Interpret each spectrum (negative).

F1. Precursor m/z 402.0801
[290.0878,88](C11H16NO8-)  [272.0778,8](C11H14NO7-)  [170.0464,4](C7H8NO4-)  [168.0659,6](C8H10NO3-)
[154.0547,5]  [142.0531,15]  [138.0589,7]  [126.0581,5]
[110.9870,50]  [87.0094,100](C3H3O3-)  [83.0155,5]  [78.9604,43]
Annotation?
Ion formula probably C12H21NO12P-. Likely class: Organooxygen compounds. RT = 7.5 min

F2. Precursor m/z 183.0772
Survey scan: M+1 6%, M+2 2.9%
[137.0290,100]  [95.0143,100](C5H3O2-)
What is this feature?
C8H11N2O3-; most likely C8H12N2O3 as [M-H]-. No structure assigned. A better scan would help confirm this. RT = 7.5 min

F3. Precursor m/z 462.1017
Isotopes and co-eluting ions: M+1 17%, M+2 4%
[171.0060,100](C3H8O6P-)  [78.9604,19]
What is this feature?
C14H25NO14P-; most likely C14H26NO14P as [M-H]-. No structure assigned. RT = 7.5 min.
Candidates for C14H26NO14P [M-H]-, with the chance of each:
CC(=O)NC1C(O)CC(OP(=O)(O)OCC(O)CO)(C(=O)O)OC1C(O)C(O)CO (in silico) 0.17
other 0.83

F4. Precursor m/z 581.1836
[569.1461,7]  [291.0915,7]  [290.0830,100](C18H12NO3-)  [87.0081,24](C3H3O3-)
Identity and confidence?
Ion formula probably C22H33N2O16-. RT = 7.5 min.
Candidates, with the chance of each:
CC(=O)NC1C(O)C=C(C(=O)O)OC1C(O)C(O)COC1(C(=O)O)CC(O)C(NC(C)=O)C(C(O)C(O)CO)O1 as [M-H]- (in silico) 0.06
CC(=O)NC1C2CC(O)(OC1C(O)C(O)CO)C(=O)O2 as [2M-H]- 0.05
5-N-Acetyl-2-deoxy-2,3-didehydro-neuraminic acid, CC(=O)NC1C(O)C=C(C(=O)O)OC1C(O)C(O)CO as [2M-H]- 0.05
CC(=O)NC1C(O)CC2(OC(C(O)C3OC(O)(C(=O)O)CC(O)C3N=C(C)O)COC2=O)OC1C(O)C(O)CO as [M-H]- 0.05
CC(=O)NC1C(O)C=C(C(=O)O)OC1C(O)C(CO)OC1(C(=O)O)CC(O)C(NC(C)=O)C(C(O)C(O)CO)O1 as [M-H]- (in silico) 0.05
other 0.74

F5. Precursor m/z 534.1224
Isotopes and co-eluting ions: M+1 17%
[323.0206,8]  [243.0266,100](C6H12O8P-)  [229.0160,5]  [78.9592,16](O3P-)
Annotation?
C17H29NO16P-; most likely C17H30NO16P as [M-H]-. No structure assigned. RT = 7.5 min.
Candidates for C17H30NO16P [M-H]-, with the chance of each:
COC1OC(COP(=O)(O)OC2(C(=O)O)CC(O)C(NC(C)=O)C(C(O)C(O)CO)O2)C(O)C1O 0.48
CC(=O)NC1C(O)CC(OP(=O)(O)OC2OC(C)C(O)C(O)C2O)(C(=O)O)OC1C(O)C(O)CO (in silico) 0.04
other 0.48

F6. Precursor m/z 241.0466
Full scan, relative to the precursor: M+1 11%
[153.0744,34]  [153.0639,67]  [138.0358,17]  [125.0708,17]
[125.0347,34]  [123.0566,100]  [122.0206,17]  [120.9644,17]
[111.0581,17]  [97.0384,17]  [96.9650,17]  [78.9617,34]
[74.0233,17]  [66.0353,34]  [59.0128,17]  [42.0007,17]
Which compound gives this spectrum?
By mass alone: 66.0353 C4H4N-, 59.0128 C2H3O2-. RT = 7.5 min

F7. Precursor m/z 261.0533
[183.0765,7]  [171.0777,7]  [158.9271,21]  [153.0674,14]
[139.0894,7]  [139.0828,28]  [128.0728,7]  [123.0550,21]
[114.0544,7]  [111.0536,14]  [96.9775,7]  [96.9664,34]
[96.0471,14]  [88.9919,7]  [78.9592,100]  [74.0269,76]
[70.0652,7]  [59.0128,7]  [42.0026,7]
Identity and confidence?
Likely inorganic or metal-containing ion. A better scan would help confirm this. RT = 7.5 min

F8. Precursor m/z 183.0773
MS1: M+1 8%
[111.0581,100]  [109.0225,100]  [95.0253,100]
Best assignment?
C8H11N2O3-; most likely C8H12N2O3 as [M-H]-. No structure assigned. Much of the strong signal is not assigned to this ion. RT = 7.5 min

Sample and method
Species: Homo sapiens
Mass spectrometer: ABI Sciex 6600 TripleTOF
Study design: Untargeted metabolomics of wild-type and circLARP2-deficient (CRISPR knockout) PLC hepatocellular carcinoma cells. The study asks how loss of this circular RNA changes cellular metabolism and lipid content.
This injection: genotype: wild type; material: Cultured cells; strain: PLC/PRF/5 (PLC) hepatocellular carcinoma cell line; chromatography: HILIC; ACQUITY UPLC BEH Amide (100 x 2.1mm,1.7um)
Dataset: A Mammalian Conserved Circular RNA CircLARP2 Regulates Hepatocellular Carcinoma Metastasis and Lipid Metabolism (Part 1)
